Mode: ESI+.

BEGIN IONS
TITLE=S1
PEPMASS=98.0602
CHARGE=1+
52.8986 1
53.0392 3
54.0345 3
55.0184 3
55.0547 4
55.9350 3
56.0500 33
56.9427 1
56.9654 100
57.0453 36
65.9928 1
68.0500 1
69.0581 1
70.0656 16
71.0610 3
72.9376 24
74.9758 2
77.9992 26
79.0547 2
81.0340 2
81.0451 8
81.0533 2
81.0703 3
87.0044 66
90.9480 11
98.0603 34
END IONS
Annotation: Losses from the precursor: CO to 70.0656, C2H2O to 56.0500. Best ion formula, uncertain: C5H8NO+. This scan alone may not settle the call. Much of the strong signal is not assigned to this ion. RT 1392 s.

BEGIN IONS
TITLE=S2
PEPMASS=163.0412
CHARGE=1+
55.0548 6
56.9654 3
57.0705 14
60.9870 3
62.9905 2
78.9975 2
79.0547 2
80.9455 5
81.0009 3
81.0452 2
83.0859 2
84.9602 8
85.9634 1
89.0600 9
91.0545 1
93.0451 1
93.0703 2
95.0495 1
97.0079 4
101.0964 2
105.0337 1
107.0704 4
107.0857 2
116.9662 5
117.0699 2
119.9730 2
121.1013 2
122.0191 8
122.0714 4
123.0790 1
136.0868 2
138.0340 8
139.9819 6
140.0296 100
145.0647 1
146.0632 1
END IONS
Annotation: By mass alone: 89.0600 C4H9O2+, 57.0705 C4H9+, 55.0548 C4H7+. No formula scored well. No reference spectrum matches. RT 1400 s.

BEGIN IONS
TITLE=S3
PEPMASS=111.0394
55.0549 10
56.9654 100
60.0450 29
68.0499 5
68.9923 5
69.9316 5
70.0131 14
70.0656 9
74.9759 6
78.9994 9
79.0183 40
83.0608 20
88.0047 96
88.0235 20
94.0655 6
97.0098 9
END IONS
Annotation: By mass alone: 60.0450 C2H6NO+. No formula scored well. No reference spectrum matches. RT 1417 s.

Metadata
Species: Arabidopsis thaliana
Acquired on: Q Exactive
Preparation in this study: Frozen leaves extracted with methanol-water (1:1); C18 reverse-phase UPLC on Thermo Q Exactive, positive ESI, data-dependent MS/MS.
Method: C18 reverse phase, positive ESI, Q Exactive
Treatment: wounding
Extract: methanol-water (1:1)
Material: leaves
Time: 1 h after wounding
Genotype: wild type (Col)
Setting: far-red enriched light
Title: Athaliana WT mutant 0-6h positive mode
